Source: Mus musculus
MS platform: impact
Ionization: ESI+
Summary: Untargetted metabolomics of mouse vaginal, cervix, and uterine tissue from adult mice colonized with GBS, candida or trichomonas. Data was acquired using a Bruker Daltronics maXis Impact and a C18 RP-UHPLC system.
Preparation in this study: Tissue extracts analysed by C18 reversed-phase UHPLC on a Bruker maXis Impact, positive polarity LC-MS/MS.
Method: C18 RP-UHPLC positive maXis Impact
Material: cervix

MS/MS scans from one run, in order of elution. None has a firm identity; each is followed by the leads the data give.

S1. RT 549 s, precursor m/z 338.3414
135.1166,100(C10H15+)  83.0873,92  97.1020,87(C7H13+)  338.3420,76(C22H44NO+ precursor)  100.0768,73  121.1012,73(C9H13+)  149.1330,63(C11H17+ (loss of C11H27NO))  114.0915,59(C6H12NO+)  97.0652,59(C6H9O+)  95.0863,58(C7H11+)
ID: Ion C22H44NO+, likely [M+H]+ of C22H43NO; structure open. Class: Fatty Acyls.

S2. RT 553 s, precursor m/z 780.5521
184.0728,100  780.5526,58(C42H80NNaO8P+ precursor)  146.9815,47(C2H5NaO4P+)  721.4786,37(C39H71NaO8P+ (loss of C3H9N))  597.4859,34  575.5039,18(C37H67O4+)  722.4822,16  598.4890,15  576.5067,8  86.0979,6
ID: Tentative composition C42H80NNaO8P+. Class: Glycerophospholipids.

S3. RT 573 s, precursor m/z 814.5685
184.0726,100  755.5001,42(C43H73NaO7P+ (loss of C3H9N))  812.5202,34  814.5723,27(C46H82NNaO7P+ precursor)  756.5016,21  146.9823,17(C2H5NaO4P+)  631.5077,11  757.5084,9  185.0773,8  632.5137,6
ID: Tentative composition C46H82NNaO7P+. This ion alone may not settle the call.

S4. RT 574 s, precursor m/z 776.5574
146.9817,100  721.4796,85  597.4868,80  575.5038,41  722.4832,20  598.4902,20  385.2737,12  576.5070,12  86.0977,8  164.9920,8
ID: Tentative composition C45H79NO7P+. This ion alone may not settle the call. Some main peaks are unassigned, so the spectrum may be mixed.

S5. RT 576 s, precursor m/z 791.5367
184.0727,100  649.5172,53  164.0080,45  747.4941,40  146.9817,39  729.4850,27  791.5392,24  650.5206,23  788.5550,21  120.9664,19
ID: Tentative composition C45H77NO8P+. The selected precursor is its M+1 isotope peak.

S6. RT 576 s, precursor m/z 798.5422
184.0733,100  798.5424,37(C45H78NNaO7P+ precursor)  755.5002,37(C43H73NaO7P+ (loss of C2H5N))  146.9809,27(C2H5NaO4P+)  654.5594,24  164.0074,22(C2H8NNaO4P+)  657.5252,13  796.5281,13  621.4862,12  655.5554,11
ID: Tentative composition C45H78NNaO7P+. The call may need more than this one scan.

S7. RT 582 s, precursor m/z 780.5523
184.0729,100  780.5519,80(C42H80NNaO8P+ precursor)  146.9818,79(C2H5NaO4P+)  597.4860,54  721.4788,51(C39H71NaO8P+ (loss of C3H9N))  575.5039,28(C37H67O4+)  722.4824,24  598.4903,22  576.5087,11  86.0981,10
ID: Tentative composition C42H80NNaO8P+. Class: Glycerophospholipids.

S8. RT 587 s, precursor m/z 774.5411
146.9821,100  721.4800,82  597.4872,76  385.2747,70(C25H37O3+)  575.5057,54  774.5413,51(C45H77NO7P+ precursor)  731.4987,44(C43H72O7P+ (loss of C2H5N))  164.0076,39  184.0734,19  732.5056,19(C43H73O7P+•)
ID: Tentative composition C45H77NO7P+. A better scan would help confirm this.

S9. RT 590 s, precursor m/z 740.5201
603.5341,100(C37H72NaO4+ (loss of C2H4NO4P))  164.0077,87(C2H8NNaO4P+)  740.5213,61(C39H76NNaO8P+ precursor)  577.5182,51  120.9666,46  599.5001,45(C37H68NaO4+ (loss of C2H8NO4P))  697.4778,38(C37H71NaO8P+ (loss of C2H5N))  146.9817,28(C2H5NaO4P+)  578.5222,24  604.5417,21(C35H75NO4P+ (loss of C4HNaO4))
ID: Tentative composition C39H76NNaO8P+. Class: Glycerophospholipids.

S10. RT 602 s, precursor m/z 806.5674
806.5685,100(C44H82NNaO8P+ precursor)  146.9813,79(C2H5NaO4P+)  747.4951,65(C41H73NaO8P+ (loss of C3H9N))  623.5016,64  748.4973,31  184.0725,30  624.5042,27  601.5204,26(C39H69O4+)  86.0982,11  602.5259,9
ID: Tentative composition C44H82NNaO8P+. Class: Glycerophospholipids.

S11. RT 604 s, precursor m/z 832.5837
832.5840,100(C46H84NNaO8P+ precursor)  184.0725,86  146.9816,73(C2H5NaO4P+)  773.5108,50(C43H75NaO8P+ (loss of C3H9N))  649.5162,50  651.5366,32(C43H71O4+ (loss of C3H13NNaO4P))  774.5118,30  650.5175,25  830.5703,20  647.5013,20
ID: Tentative composition C46H84NNaO8P+. Class: Glycerophospholipids.

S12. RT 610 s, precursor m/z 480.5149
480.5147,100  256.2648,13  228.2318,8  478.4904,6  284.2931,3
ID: The ion is C32H66NO+. A better scan would help confirm this.

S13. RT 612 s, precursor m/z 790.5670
731.4998,100(C41H73NaO7P+ (loss of C3H9N))  788.5156,69  790.5711,56(C44H82NNaO7P+ precursor)  184.0732,51  146.9818,43(C2H5NaO4P+)  732.5045,41  607.5078,25  649.5152,20  164.0082,19(C2H8NNaO4P+)  646.4967,17(C39H69NO4P+ (loss of C5H13NaO3))
ID: Tentative composition C44H82NNaO7P+. Class: Glycerophospholipids.

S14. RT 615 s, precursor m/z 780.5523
184.0728,100  780.5521,40(C42H80NNaO8P+ precursor)  146.9820,40(C2H5NaO4P+)  721.4775,26(C39H71NaO8P+ (loss of C3H9N))  597.4844,20  575.5026,16  722.4869,11(C39H72NaO8P+•)  598.4883,9  86.0981,6  576.5093,5
ID: Tentative composition C42H80NNaO8P+. Class: Glycerophospholipids.

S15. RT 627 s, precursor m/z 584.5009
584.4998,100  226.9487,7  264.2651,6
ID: Tentative composition C38H66NO3+. A better scan would help confirm this.

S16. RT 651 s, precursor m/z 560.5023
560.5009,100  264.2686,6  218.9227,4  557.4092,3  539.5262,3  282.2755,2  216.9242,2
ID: The ion is C34H67NNaO3+. This ion alone may not settle the call.

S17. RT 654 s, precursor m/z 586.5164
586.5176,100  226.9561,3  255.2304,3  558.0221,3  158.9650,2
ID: The ion is C36H69NNaO3+. This ion alone may not settle the call.

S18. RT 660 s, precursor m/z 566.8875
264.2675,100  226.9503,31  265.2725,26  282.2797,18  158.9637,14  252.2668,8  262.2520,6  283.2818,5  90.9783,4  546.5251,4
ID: Reads as inorganic or metal-containing ion. A better scan would help confirm this.

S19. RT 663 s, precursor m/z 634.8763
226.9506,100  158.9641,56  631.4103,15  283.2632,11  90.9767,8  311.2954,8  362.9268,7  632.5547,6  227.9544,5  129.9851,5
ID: Reads as inorganic or metal-containing ion.

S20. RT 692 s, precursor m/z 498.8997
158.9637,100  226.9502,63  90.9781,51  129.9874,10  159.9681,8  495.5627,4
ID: Likely salt cluster ion: C7H3O10F6Na6+.

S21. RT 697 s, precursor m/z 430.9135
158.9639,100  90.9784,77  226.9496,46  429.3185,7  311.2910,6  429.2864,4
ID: Likely salt cluster ion: C6H6O12Na7+.

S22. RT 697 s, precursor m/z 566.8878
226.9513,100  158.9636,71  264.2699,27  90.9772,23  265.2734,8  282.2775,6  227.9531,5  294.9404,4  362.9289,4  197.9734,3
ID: Reads as inorganic or metal-containing ion.

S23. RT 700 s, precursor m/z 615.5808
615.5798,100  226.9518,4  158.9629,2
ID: Reads as inorganic or metal-containing ion. A better scan would help confirm this.

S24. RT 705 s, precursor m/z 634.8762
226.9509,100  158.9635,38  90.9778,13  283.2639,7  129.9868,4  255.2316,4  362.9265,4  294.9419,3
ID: Reads as inorganic or metal-containing ion.

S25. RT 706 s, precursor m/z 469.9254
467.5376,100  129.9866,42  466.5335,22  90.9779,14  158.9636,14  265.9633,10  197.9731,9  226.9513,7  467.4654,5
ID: Reads as inorganic or metal-containing ion.

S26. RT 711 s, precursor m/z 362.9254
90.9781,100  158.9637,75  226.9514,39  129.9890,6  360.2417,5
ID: Reads as inorganic or metal-containing ion.

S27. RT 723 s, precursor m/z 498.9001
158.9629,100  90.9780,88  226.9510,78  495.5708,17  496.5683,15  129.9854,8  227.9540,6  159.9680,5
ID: Likely salt cluster ion: C7H3O10F6Na6+.

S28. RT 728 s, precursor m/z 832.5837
832.5825,100(C46H84NNaO8P+ precursor)  649.5159,60  773.5080,57(C43H75NaO8P+ (loss of C3H9N))  146.9817,46(C2H5NaO4P+)  774.5120,30  650.5207,30  184.0728,24  627.5361,14(C41H71O4+)  207.9975,12(C3H8NNaO6P+)  651.5294,12
ID: Tentative composition C46H84NNaO8P+. Class: Glycerophospholipids.

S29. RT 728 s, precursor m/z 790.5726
731.4996,100(C41H73NaO7P+ (loss of C3H9N))  790.5718,84(C44H82NNaO7P+ precursor)  184.0722,59  732.5025,55(C41H74NaO7P+•)  146.9816,53(C2H5NaO4P+)  607.5072,33  585.5208,17  733.5065,16  788.5166,14  164.0078,13(C2H8NNaO4P+)
ID: Tentative composition C44H82NNaO7P+. Class: Glycerophospholipids.

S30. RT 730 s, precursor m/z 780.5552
146.9820,100(C2H5NaO4P+)  184.0731,57  780.5533,54(C42H80NNaO8P+ precursor)  207.9974,36(C3H8NNaO6P+)  721.4799,36(C39H71NaO8P+ (loss of C3H9N))  597.4861,32  599.5001,29  723.4930,24(C39H73NaO8P+ (loss of C3H7N))  577.5179,22  575.5024,19
ID: Ion C42H80NNaO8P+, likely [M+Na]+ of C42H80NO8P; structure open. Class: Glycerophospholipids.
